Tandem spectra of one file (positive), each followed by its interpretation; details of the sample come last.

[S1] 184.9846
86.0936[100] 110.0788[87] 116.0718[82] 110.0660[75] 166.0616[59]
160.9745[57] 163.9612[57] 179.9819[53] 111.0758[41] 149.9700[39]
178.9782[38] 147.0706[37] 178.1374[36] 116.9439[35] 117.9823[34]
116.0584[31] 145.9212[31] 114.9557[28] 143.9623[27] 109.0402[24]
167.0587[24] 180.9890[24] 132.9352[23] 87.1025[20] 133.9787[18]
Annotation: Likely inorganic or metal-containing ion. A better scan would help confirm this. Eluted at 0.8 min.

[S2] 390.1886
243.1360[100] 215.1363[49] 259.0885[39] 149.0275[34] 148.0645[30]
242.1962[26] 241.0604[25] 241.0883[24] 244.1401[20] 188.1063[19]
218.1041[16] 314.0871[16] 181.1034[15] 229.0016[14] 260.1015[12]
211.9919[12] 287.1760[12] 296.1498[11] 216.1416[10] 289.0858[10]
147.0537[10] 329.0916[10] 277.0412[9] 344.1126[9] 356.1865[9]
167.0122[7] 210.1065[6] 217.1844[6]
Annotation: Tentative composition C16H28N3O8+. A better scan would help confirm this. Eluted at 0.8 min.
Peak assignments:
m/z 296.1498 C15H22NO5+ (CH6N2O3 lost)
m/z 260.1015 C13H14N3O3+
m/z 241.0883 C15H13O3+
m/z 218.1041 C9H16NO5+
m/z 215.1363 C10H19N2O3+
m/z 210.1065 C6H16N3O5+
m/z 188.1063 C12H14NO+
m/z 147.0537 C8H7N2O+
Structure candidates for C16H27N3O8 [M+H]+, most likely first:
Ile-Glu-Glu, CCC(C)C(N)C(=O)NC(CCC(=O)O)C(=O)NC(CCC(=O)O)C(=O)O 0.13
Leu-Glu-Glu, CC(C)CC(N)C(=O)NC(CCC(=O)O)C(=O)NC(CCC(=O)O)C(=O)O 0.08
other 0.79

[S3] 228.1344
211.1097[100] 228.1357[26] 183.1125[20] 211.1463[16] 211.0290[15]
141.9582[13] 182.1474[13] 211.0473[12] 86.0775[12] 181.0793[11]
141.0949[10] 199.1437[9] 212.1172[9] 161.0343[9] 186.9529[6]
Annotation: C10H18N3O3+; most likely C10H17N3O3 as [M+H]+. No structure assigned. A better scan would help confirm this. Eluted at 1.0 min.
Peak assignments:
m/z 228.1357 precursor
m/z 211.1097 C10H15N2O3+ (NH3 lost)
m/z 183.1125 C9H15N2O2+ (CH3NO lost)
Structure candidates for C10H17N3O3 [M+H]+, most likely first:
Cordycedipeptide A, CCC(C)C1NC(=O)C(CC(N)=O)NC1=O 0.31
CC(C)CC1NC(=O)C(CC(N)=O)NC1=O 0.11
other 0.58

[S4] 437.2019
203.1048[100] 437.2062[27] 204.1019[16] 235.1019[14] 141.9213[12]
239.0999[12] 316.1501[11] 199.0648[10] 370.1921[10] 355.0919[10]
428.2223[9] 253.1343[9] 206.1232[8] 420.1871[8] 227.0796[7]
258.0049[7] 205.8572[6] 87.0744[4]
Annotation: C20H29N4O7+; most likely C20H28N4O7 as [M+H]+. No structure assigned. A better scan would help confirm this. Eluted at 1.0 min.
Peak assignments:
m/z 437.2062 precursor
m/z 253.1343 C16H17N2O+
m/z 235.1019 C7H15N4O5+
m/z 204.1019 C12H14NO2+
Structure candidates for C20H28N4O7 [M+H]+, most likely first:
CC(N)C(=O)NC(Cc1ccc(O)cc1)C(=O)N1CCCC1C(=O)NC(CO)C(=O)O (in silico) 0.17
other 0.83

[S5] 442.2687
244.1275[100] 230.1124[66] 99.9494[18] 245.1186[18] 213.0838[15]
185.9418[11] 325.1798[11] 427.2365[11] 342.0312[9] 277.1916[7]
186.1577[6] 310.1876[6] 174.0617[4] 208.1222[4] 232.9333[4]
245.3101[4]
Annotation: Tentative composition C20H36N5O6+. A better scan would help confirm this. Eluted at 1.4 min.
Peak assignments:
m/z 277.1916 C16H25N2O2+
m/z 230.1124 C9H16N3O4+
m/z 213.0838 C4H13N4O6+
m/z 186.1577 C9H20N3O+

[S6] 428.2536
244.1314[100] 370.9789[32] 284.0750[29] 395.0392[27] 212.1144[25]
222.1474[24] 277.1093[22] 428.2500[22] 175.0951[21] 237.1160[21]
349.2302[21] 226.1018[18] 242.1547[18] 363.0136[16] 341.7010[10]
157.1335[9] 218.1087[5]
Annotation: Tentative composition C19H34N5O6+. A better scan would help confirm this. Eluted at 1.6 min.
Peak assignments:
m/z 428.2500 precursor
m/z 244.1314 C10H18N3O4+
m/z 242.1547 C16H20NO+
m/z 226.1018 C6H16N3O6+
m/z 222.1474 C13H20NO2+
m/z 175.0951 C8H15O4+
m/z 157.1335 C8H17N2O+
Structure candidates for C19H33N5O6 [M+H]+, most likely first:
CCC(C)C(NC(=O)C(C)N)C(=O)N1CCCC1C(=O)NC(CCC(N)=O)C(=O)O (in silico) 0.09
CC(C)CC(NC(=O)C(C)N)C(=O)N1CCCC1C(=O)NC(CCC(N)=O)C(=O)O (in silico) 0.05
other 0.86

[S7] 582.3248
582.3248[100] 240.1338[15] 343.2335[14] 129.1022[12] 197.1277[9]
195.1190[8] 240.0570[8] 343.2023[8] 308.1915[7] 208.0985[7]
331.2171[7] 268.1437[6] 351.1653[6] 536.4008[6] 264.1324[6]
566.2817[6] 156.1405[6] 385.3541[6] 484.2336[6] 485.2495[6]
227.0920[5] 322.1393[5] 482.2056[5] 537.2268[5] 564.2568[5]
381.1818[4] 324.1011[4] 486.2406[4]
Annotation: C26H44N7O8+; most likely C26H43N7O8 as [M+H]+. No structure assigned. Likely class: Polypeptides. A better scan would help confirm this. Eluted at 1.7 min.
Peak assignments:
m/z 582.3248 precursor
m/z 486.2406 C23H32N7O5+ (C3H12O3 lost)
m/z 485.2495 C24H33N6O5+ (C2H11NO3 lost)
m/z 484.2336 C23H30N7O5+ (C3H14O3 lost)
m/z 331.2171 C23H27N2+
m/z 322.1393 C15H20N3O5+
m/z 308.1915 C11H26N5O5+
m/z 268.1437 C16H18N3O+
m/z 240.1338 C11H18N3O3+
m/z 197.1277 C10H17N2O2+
m/z 129.1022 C6H13N2O+
Structure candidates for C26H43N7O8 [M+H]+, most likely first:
CC(C)C(NC(=O)C1CCCN1C(=O)C(CCCCN)NC(=O)C(CCC(N)=O)NC(=O)C1CCC(=O)N1)C(=O)O (in silico) 0.14
other 0.86

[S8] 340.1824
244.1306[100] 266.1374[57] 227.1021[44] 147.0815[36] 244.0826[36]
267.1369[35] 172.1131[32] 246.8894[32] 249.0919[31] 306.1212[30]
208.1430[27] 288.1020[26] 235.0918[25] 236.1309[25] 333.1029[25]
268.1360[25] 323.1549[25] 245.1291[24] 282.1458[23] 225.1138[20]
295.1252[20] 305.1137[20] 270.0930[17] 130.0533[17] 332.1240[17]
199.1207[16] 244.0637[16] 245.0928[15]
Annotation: Neutral losses: NH3 to 323.1549, C2H7N to 295.1252, C5H8O4 to 208.1430. No formula scored well. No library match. Eluted at 1.8 min.

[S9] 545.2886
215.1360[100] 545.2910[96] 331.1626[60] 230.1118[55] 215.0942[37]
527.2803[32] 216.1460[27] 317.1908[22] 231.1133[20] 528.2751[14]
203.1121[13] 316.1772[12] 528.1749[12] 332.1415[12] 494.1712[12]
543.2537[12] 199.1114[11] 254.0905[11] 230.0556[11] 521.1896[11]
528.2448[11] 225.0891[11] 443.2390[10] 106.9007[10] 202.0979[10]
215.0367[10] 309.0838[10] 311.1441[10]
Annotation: C23H41N6O9+; most likely C23H40N6O9 as [M+H]+. No structure assigned. A better scan would help confirm this. Eluted at 1.9 min.
Peak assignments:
m/z 545.2910 precursor
m/z 527.2803 C23H39N6O8+ (H2O lost)
m/z 331.1626 C13H23N4O6+
m/z 317.1908 C12H25N6O4+
m/z 316.1772 C15H26NO6+
m/z 230.0556 C11H8N3O3+
m/z 216.1460 C8H18N5O2+
m/z 203.1121 C7H15N4O3+
m/z 202.0979 C11H12N3O+
m/z 199.1114 C14H15O+
Structure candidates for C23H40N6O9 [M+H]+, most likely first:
CC(C)C(NC(=O)C1CCCN1C(=O)C(NC(=O)C(CCC(N)=O)NC(=O)C(N)C(C)O)C(C)O)C(=O)O (in silico) 0.18
other 0.82

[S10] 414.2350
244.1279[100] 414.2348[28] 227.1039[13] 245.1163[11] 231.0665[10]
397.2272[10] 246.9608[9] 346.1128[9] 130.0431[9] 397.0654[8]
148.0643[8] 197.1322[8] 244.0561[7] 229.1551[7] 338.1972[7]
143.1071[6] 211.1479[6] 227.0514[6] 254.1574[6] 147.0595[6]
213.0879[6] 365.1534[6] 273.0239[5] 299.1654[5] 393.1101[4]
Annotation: C18H32N5O6+; most likely C18H31N5O6 as [M+H]+. No structure assigned. A better scan would help confirm this. Eluted at 1.9 min.
Peak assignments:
m/z 414.2348 precursor
m/z 254.1574 C10H24NO6+
m/z 245.1163 C15H17O3+
m/z 244.1279 C10H18N3O4+
m/z 244.0561 C8H10N3O6+
m/z 229.1551 C11H21N2O3+
m/z 213.0879 C9H13N2O4+
m/z 197.1322 C15H17+
m/z 143.1071 C8H15O2+
Structure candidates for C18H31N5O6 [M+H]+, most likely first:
CCC(C)C(NC(=O)CN)C(=O)N1CCCC1C(=O)NC(CCC(N)=O)C(=O)O (in silico) 0.11
CC(C)CC(NC(=O)CN)C(=O)N1CCCC1C(=O)NC(CCC(N)=O)C(=O)O (in silico) 0.04
other 0.85

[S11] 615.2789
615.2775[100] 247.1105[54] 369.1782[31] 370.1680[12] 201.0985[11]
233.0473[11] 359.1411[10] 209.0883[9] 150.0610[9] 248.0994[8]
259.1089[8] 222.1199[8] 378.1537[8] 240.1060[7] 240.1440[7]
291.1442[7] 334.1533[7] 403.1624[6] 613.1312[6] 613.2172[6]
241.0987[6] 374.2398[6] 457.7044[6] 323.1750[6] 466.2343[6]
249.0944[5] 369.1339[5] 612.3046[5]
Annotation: C26H43N6O9S+; most likely C26H42N6O9S as [M+H]+. No structure assigned. Likely class: Polypeptides. A better scan would help confirm this. Eluted at 2.0 min.
Peak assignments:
m/z 615.2775 precursor
m/z 248.0994 C7H14N5O5+
m/z 222.1199 C6H16N5O4+
m/z 209.0883 C5H13N4O5+
m/z 201.0985 C7H13N4O3+
Structure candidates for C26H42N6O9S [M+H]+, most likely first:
CSCCC(NC(=O)C1CCCN1C(=O)C(CCC(=O)O)NC(=O)C(CCCCN)NC(=O)C1CCC(=O)N1)C(=O)O (in silico) 0.19
other 0.81

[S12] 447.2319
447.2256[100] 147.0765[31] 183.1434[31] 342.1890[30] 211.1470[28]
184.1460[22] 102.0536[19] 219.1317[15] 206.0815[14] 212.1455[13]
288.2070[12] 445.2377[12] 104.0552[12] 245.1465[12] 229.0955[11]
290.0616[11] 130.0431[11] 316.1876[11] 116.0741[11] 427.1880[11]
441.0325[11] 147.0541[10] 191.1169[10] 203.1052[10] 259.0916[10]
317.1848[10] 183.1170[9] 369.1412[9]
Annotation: Small ions: 102.0536 C4H8NO2+. No formula scored well. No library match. Eluted at 2.2 min.

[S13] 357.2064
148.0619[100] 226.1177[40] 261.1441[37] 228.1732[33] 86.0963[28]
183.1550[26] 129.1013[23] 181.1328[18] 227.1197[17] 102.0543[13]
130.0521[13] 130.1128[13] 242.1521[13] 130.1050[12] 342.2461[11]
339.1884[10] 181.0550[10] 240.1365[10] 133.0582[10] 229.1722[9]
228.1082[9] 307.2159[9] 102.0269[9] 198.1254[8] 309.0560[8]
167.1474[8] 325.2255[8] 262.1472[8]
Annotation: Small ions: 102.0543 C4H8NO2+, 86.0963 C5H12N+. No formula scored well. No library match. Eluted at 2.3 min.

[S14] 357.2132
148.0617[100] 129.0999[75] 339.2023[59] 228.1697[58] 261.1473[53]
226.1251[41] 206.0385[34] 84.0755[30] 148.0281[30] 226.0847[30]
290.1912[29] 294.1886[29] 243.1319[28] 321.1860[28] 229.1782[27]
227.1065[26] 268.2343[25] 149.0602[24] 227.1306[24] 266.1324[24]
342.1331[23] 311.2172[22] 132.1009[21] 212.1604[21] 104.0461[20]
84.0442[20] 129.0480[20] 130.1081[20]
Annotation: C16H29N4O5+; most likely C16H28N4O5 as [M+H]+. No structure assigned. A better scan would help confirm this. Eluted at 2.3 min.
Peak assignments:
m/z 339.2023 C16H27N4O4+ (H2O lost)
m/z 243.1319 C11H19N2O4+
m/z 229.1782 C13H25O3+
m/z 228.1697 C11H22N3O2+
m/z 227.1306 C13H15N4+
m/z 149.0602 C9H9O2+
m/z 148.0617 C5H10NO4+
m/z 132.1009 C6H14NO2+
m/z 84.0442 C4H6NO+
Structure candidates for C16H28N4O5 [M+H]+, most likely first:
Pro-Gln-Ile, CCC(C)C(NC(=O)C(CCC(N)=O)NC(=O)C1CCCN1)C(=O)O 0.14
other 0.86

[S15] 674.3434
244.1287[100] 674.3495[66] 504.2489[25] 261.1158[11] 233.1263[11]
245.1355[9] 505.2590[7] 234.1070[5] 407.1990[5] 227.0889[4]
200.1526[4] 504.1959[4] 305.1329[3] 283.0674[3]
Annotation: C32H48N7O9+; most likely C32H47N7O9 as [M+H]+. No structure assigned. A better scan would help confirm this. Eluted at 2.3 min.
Structure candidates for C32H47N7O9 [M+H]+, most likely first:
CC(N)C(=O)NC(C(=O)N1CCCC1C(=O)NC(Cc1ccc(O)cc1)C(=O)N1CCCC1C(=O)NC(CCC(N)=O)C(=O)O)C(C)C 0.09
CCC(C)C(NC(=O)CN)C(=O)N1CCCC1C(=O)NC(Cc1ccc(O)cc1)C(=O)N1CCCC1C(=O)NC(CCC(N)=O)C(=O)O (in silico) 0.03
other 0.88

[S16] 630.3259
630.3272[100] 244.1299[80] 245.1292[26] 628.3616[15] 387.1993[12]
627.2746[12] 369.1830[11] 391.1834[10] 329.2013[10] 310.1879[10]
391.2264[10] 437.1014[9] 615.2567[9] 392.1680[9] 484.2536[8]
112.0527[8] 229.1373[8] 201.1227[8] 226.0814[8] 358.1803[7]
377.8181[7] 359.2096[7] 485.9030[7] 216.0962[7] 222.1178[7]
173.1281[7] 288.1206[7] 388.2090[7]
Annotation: Tentative composition C30H44N7O8+. A better scan would help confirm this. Eluted at 2.4 min.
Peak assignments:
m/z 630.3272 precursor
m/z 369.1830 C21H25N2O4+
m/z 222.1178 C6H16N5O4+
m/z 201.1227 C9H17N2O3+
m/z 173.1281 C8H17N2O2+

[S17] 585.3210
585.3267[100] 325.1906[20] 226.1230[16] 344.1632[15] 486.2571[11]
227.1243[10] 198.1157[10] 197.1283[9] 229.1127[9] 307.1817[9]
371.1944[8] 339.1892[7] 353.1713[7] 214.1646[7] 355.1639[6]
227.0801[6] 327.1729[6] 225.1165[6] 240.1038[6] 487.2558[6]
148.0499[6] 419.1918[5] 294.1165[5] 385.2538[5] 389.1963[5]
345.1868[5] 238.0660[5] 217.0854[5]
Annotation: C26H45N6O9+; most likely C26H44N6O9 as [M+H]+. No structure assigned. A better scan would help confirm this. Eluted at 2.4 min.
Peak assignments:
m/z 585.3267 precursor
m/z 486.2571 C21H36N5O8+ (C5H9NO lost)
m/z 371.1944 C16H27N4O6+
m/z 355.1639 C15H23N4O6+
m/z 353.1713 C17H25N2O6+
m/z 344.1632 C11H26N3O9+
m/z 327.1729 C12H27N2O8+
m/z 307.1817 C20H23N2O+
m/z 240.1038 C15H14NO2+
m/z 229.1127 C5H17N4O6+
m/z 227.0801 C13H11N2O2+
m/z 226.1230 C15H16NO+
m/z 225.1165 C6H17N4O5+
m/z 214.1646 C9H20N5O+
m/z 197.1283 C10H17N2O2+
m/z 148.0499 C7H6N3O+

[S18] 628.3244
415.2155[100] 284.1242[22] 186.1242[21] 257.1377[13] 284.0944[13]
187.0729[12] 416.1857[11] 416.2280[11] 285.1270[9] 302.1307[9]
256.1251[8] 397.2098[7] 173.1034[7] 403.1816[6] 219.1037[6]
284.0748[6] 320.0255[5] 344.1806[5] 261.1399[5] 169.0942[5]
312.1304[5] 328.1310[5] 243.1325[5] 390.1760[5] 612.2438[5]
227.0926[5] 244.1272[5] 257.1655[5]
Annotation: C27H46N7O10+; most likely C27H45N7O10 as [M+H]+. No structure assigned. A better scan would help confirm this. Eluted at 2.5 min.
Peak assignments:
m/z 416.1857 C15H26N7O7+
m/z 261.1399 C18H17N2+
m/z 257.1655 C16H21N2O+
m/z 256.1251 C6H18N5O6+
m/z 186.1242 C8H16N3O2+
m/z 173.1034 C6H13N4O2+

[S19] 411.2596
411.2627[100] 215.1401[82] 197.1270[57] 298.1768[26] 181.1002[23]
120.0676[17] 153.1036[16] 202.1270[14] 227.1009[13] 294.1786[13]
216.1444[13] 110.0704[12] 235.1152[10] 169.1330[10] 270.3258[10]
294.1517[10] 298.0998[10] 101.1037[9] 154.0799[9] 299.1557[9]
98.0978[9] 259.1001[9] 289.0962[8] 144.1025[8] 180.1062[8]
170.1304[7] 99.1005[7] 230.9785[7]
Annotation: C20H35N4O5+; most likely C20H34N4O5 as [M+H]+. No structure assigned. A better scan would help confirm this. Eluted at 2.6 min.
Peak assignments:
m/z 411.2627 precursor
m/z 294.1786 C15H24N3O3+
m/z 227.1009 C10H15N2O4+
m/z 215.1401 C10H19N2O3+
m/z 197.1270 C10H17N2O2+
m/z 181.1002 C14H13+
m/z 169.1330 C9H17N2O+
m/z 153.1036 C8H13N2O+
m/z 144.1025 C7H14NO2+
m/z 110.0704 C5H8N3+
m/z 98.0978 C6H12N+

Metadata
Mass spectrometer: maXis
Run type: blank
Data set: Staphylococcus healthy skin isolates
Repository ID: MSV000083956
